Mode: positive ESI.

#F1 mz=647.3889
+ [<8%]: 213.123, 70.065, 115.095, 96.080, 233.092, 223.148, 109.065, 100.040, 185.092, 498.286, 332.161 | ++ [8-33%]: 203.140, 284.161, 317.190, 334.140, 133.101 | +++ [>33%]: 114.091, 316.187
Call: Low-mass fragments fit 133.101 C10H13+, 114.091 C6H12NO+, 96.080 C6H10N+, 70.065 C4H8N+. Candidate ion formulas, none certain: C35H55N2O9+ (93% of fragment height). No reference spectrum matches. Retention 12.6 min.

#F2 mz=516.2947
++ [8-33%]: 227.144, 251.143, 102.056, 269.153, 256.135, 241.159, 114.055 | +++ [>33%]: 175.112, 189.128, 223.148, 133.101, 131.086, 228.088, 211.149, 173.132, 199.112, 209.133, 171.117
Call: Tentative composition C29H42NO7+. Estimated probability 0.61. Retention 10.9 min.
Annotated peaks: 102.056: C4H8NO2+; 114.055: C5H8NO2+; 131.086: C10H11+; 133.101: C10H13+; 171.117: C13H15+; 173.132: C13H17+; 175.112: C12H15O+; 189.128: C13H17O+; 199.112: C14H15O+; 209.133: C16H17+; 211.149: C16H19+; 223.148: C17H19+; 227.144: C16H19O+; 228.088: C10H14NO5+; 241.159: C17H21O+; 251.143: C18H19O+; 269.153: C18H21O2+

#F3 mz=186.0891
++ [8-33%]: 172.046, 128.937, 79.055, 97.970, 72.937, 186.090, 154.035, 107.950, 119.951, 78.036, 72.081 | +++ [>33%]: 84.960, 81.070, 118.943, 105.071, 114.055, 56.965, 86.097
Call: Low-mass fragments fit 114.055 C5H8NO2+, 86.097 C5H12N+, 81.070 C6H9+, 72.081 C4H10N+. Often a marker: 86.097 (leucine or isoleucine immonium); isomers are possible. No confident formula. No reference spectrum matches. Retention 11.3 min.

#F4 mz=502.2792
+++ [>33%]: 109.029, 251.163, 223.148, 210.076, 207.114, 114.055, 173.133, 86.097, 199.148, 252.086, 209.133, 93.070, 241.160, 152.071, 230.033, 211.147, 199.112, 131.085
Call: Tentative composition C28H40NO7+. Estimated probability 0.59. Retention 11.7 min.
Annotated peaks: 93.070: C7H9+; 109.029: C6H5O2+; 131.085: C10H11+; 152.071: C8H10NO2+; 173.133: C13H17+; 199.112: C14H15O+; 199.148: C15H19+; 209.133: C16H17+; 210.076: C10H12NO4+; 223.148: C17H19+; 241.160: C17H21O+; 252.086: C12H14NO5+

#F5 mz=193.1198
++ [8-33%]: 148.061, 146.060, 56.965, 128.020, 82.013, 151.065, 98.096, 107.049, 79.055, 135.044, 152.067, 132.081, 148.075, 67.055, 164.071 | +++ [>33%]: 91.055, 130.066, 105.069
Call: Tentative composition C10H18NaO2+. Much of the strong signal is not assigned to this ion. Retention 12.0 min.

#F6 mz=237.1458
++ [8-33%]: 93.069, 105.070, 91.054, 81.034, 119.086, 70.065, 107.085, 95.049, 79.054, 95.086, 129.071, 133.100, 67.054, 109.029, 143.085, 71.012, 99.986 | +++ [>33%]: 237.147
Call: Low-mass fragments fit 95.086 C7H11+, 70.065 C4H8N+, 67.054 C5H7+. Often a marker: 70.065 (proline immonium); isomers are possible. No confident formula. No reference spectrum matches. Retention 12.3 min.

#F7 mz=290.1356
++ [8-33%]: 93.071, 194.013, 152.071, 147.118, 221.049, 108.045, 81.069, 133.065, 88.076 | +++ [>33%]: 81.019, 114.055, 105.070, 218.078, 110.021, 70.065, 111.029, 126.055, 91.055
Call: Ion C14H21NNaO4+, likely [M+Na]+ of C14H21NO4; structure open. Estimated probability 0.86. Retention 12.2 min.
Ranked candidates for C14H21NO4 [M+Na]+: 3,5-diethoxycarbonyl-1,4-dihydrocollidine, CCOC(=O)C1=C(C)NC(C)=C(C(=O)OCC)C1C: 0.47; not listed: 0.53
Annotated peaks: 70.065: C4H8N+; 81.019: CH5O4+; 81.069: C6H9+; 88.076: C4H10NO+; 91.055: C7H7+; 93.071: C7H9+; 105.070: C8H9+; 108.045: C6H6NO+; 110.021: C3H5NNaO2+; 114.055: C5H8NO2+; 126.055: C6H8NO2+; 133.065: C9H9O+; 147.118: C11H15+; 152.071: C8H10NO2+; 218.078: C10H13NNaO3+ loss of C4H8O

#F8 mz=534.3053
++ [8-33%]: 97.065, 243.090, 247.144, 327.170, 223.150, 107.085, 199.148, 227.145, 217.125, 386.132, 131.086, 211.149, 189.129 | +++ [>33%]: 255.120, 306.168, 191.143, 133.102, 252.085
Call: Low-mass fragments fit 133.102 C10H13+, 131.086 C10H11+, 107.085 C8H11+, 97.065 C6H9O+. No confident formula. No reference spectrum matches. Retention 10.7 min.

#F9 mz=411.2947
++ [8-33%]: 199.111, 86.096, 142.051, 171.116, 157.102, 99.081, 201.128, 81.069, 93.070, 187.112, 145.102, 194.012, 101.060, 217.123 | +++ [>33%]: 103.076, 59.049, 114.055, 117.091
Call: Low-mass fragments fit 157.102 C12H13+, 145.102 C11H13+, 117.091 C6H13O2+, 114.055 C5H8NO2+, 103.076 C5H11O2+, 101.060 C5H9O2+, 99.081 C6H11O+, 93.070 C7H9+, 86.096 C5H12N+, 59.049 C3H7O+. Often a marker: 86.096 (leucine or isoleucine immonium); isomers are possible. No confident formula. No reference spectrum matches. Retention 12.5 min.

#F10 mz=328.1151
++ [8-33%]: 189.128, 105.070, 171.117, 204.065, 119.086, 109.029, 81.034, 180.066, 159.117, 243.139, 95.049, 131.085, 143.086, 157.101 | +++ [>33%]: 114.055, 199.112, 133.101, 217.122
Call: Ion C16H19NNaO5+, likely [M+Na]+ of C16H19NO5; structure open. This ion alone may not settle the call. Estimated probability 0.85. Retention 11.1 min.
Annotated peaks: 81.034: C5H5O+; 95.049: C6H7O+; 105.070: C8H9+; 109.029: C6H5O2+; 114.055: C5H8NO2+; 119.086: C9H11+; 131.085: C10H11+; 133.101: C10H13+; 143.086: C11H11+; 157.101: C12H13+; 159.117: C12H15+; 171.117: C13H15+; 180.066: C9H10NO3+; 189.128: C13H17O+; 199.112: C14H15O+; 204.065: C11H10NO3+; 217.122: C14H17O2+

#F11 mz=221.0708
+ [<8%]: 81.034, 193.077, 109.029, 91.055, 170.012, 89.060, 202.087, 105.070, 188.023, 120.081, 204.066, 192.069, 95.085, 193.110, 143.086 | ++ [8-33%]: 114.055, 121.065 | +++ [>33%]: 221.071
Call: Precursor loses CO to 193.077. Low-mass fragments fit 143.086 C11H11+, 114.055 C5H8NO2+, 105.070 C8H9+, 95.085 C7H11+, 91.055 C7H7+, 89.060 C4H9O2+, 81.034 C5H5O+. Often a marker: 91.055 (benzyl or tropylium), 89.060 (polyethylene glycol unit); isomers are possible. No confident formula. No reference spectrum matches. Retention 11.0 min.

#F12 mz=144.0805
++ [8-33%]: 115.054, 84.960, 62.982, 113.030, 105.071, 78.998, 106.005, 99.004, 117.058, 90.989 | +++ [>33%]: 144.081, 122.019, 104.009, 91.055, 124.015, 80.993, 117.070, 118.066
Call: Composition C10H10N+; not identified further. Retention 11.8 min.

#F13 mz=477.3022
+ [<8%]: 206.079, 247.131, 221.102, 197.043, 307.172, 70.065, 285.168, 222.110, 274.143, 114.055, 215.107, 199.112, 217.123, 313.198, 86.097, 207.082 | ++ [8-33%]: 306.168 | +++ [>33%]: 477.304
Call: Low-mass fragments fit 114.055 C5H8NO2+, 86.097 C5H12N+, 70.065 C4H8N+. Often a marker: 70.065 (proline immonium); isomers are possible. No confident formula. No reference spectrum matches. Retention 12.7 min.

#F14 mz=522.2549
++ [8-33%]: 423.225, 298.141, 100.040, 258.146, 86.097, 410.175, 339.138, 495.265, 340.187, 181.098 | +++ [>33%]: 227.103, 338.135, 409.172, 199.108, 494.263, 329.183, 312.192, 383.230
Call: Precursor loses CO to 494.263. Low-mass fragments fit 100.040 C4H6NO2+, 86.097 C5H12N+. Often a marker: 86.097 (leucine or isoleucine immonium); isomers are possible. No confident formula. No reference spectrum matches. Retention 12.2 min.

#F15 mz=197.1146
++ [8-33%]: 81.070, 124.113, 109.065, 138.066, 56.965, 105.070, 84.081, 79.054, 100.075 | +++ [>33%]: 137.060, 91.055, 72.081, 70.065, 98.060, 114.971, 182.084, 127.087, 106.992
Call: Low-mass fragments fit 127.087 C6H11N2O+, 124.113 C8H14N+, 72.081 C4H10N+. No confident formula. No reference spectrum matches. Retention 10.7 min.

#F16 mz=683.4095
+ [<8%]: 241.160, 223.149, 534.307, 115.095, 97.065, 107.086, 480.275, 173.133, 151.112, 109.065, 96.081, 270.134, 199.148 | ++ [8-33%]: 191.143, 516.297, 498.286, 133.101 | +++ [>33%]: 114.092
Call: Low-mass fragments fit 173.133 C13H17+, 133.101 C10H13+, 114.092 C6H12NO+, 107.086 C8H11+, 97.065 C6H9O+. No confident formula. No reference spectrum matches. Retention 11.2 min.

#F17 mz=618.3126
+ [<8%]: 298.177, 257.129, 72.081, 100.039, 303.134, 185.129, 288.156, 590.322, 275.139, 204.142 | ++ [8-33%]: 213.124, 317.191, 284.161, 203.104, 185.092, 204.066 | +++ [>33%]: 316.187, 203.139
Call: Low-mass fragments fit 100.039 C4H6NO2+, 72.081 C4H10N+. No confident formula. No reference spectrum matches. Retention 12.1 min.

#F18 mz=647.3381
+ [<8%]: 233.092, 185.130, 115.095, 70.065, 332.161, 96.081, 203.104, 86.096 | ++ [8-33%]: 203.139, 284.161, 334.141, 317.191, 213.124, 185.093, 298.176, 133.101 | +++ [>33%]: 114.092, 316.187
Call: Low-mass fragments fit 133.101 C10H13+, 114.092 C6H12NO+, 96.081 C6H10N+, 86.096 C5H12N+, 70.065 C4H8N+. No confident formula. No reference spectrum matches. Retention 12.7 min.

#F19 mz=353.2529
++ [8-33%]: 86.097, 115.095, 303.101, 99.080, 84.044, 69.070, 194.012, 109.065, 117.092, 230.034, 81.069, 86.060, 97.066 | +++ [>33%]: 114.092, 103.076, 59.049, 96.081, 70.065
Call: Low-mass fragments fit 114.092 C6H12NO+, 109.065 C7H9O+, 103.076 C5H11O2+, 99.080 C6H11O+, 96.081 C6H10N+, 86.097 C5H12N+, 86.060 C4H8NO+, 84.044 C4H6NO+, 81.069 C6H9+, 70.065 C4H8N+, 69.070 C5H9+, 59.049 C3H7O+. Often a marker: 86.097 (leucine or isoleucine immonium), 84.044 (glutamate or glutamine fragment), 70.065 (proline immonium); isomers are possible. No confident formula. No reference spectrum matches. Retention 11.1 min.

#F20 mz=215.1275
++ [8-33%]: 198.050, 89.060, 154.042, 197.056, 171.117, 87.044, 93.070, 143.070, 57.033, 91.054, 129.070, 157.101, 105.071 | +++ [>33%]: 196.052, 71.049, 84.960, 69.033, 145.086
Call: Tentative composition C11H19O4+. This ion alone may not settle the call. Estimated probability 0.66. Retention 10.6 min.
Annotated peaks: 57.033: C3H5O+; 69.033: C4H5O+; 71.049: C4H7O+; 87.044: C4H7O2+; 89.060: C4H9O2+; 91.054: C7H7+; 93.070: C7H9+; 105.071: C8H9+; 129.070: C10H9+ loss of CH10O4; 143.070: C7H11O3+ loss of C4H8O; 145.086: C7H13O3+ loss of C4H6O

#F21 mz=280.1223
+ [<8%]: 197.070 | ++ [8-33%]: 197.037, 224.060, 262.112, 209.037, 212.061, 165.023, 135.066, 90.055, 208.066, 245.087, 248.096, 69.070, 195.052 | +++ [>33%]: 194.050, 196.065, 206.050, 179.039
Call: Ion C12H18N5OS+, likely [M+H]+ of C12H17N5OS; structure open. This scan alone may not settle the call. Estimated probability 0.86. Retention 11.8 min.
Ranked candidates for C12H17N5OS [M+H]+: CSc1nc(NCC=C(C)CO)c2c(ncn2C)n1: 0.15; CSc1nc(NCC=C(C)CO)c2ncn(C)c2n1 (in silico): 0.05; CSc1nc(N(C)CC=C(C)CO)c2[nH]cnc2n1 (in silico): 0.04; not listed: 0.76
Annotated peaks: 69.070: C5H9+; 135.066: C6H7N4+; 165.023: C6H5N4S+; 179.039: C7H7N4S+; 194.050: C7H8N5S+ loss of C5H10O; 196.065: C7H10N5S+ loss of C5H8O; 197.037: C6H7N5OS+•; 206.050: C8H8N5S+ loss of C4H10O; 208.066: C8H10N5S+ loss of C4H8O; 209.037: C7H7N5OS+•; 212.061: C7H10N5OS+ loss of C5H8; 224.060: C8H10N5OS+ loss of C4H8; 245.087: C12H13N4S+ loss of H2O + NH3; 248.096: C11H14N5S+ loss of CH4O; 262.112: C12H16N5S+ loss of H2O

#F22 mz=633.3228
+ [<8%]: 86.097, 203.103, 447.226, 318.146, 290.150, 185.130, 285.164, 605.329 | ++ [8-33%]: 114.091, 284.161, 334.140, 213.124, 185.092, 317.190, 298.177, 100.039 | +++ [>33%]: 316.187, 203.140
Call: Low-mass fragments fit 114.091 C6H12NO+, 100.039 C4H6NO2+, 86.097 C5H12N+. No confident formula. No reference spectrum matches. Retention 11.7 min.

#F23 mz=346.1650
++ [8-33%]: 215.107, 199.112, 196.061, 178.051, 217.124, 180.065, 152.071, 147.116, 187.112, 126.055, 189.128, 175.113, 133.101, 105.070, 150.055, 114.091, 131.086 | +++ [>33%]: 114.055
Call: Ion C19H24NO5+, likely [M+H]+ of C19H23NO5; structure open. Estimated probability 0.81. Retention 11.7 min.
Annotated peaks: 105.070: C8H9+; 114.055: C5H8NO2+; 114.091: C6H12NO+; 126.055: C6H8NO2+; 131.086: C10H11+; 133.101: C10H13+; 147.116: C11H15+; 150.055: C8H8NO2+; 152.071: C8H10NO2+; 175.113: C12H15O+; 180.065: C9H10NO3+; 187.112: C13H15O+; 189.128: C13H17O+; 196.061: C9H10NO4+; 199.112: C14H15O+; 215.107: C14H15O2+; 217.124: C14H17O2+

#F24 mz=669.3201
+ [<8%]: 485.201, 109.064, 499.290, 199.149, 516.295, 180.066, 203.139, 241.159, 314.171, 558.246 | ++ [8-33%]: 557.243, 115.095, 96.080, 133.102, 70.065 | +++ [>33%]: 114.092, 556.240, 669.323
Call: Low-mass fragments fit 133.102 C10H13+, 114.092 C6H12NO+, 96.080 C6H10N+, 70.065 C4H8N+. No confident formula. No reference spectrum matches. Retention 12.7 min.

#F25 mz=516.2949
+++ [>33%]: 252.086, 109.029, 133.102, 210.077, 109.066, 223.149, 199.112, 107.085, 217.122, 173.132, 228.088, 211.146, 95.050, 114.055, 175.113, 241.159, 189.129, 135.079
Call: Low-mass fragments fit 133.102 C10H13+, 114.055 C5H8NO2+, 109.066 C7H9O+, 109.029 C6H5O2+, 107.085 C8H11+, 95.050 C6H7O+. No confident formula. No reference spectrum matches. Retention 12.6 min.

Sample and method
Source: Streptomyces
MS platform: maXis
Preparation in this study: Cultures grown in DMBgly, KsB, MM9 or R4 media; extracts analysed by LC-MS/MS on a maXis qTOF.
Run details: strain: DH12; medium: R4
Data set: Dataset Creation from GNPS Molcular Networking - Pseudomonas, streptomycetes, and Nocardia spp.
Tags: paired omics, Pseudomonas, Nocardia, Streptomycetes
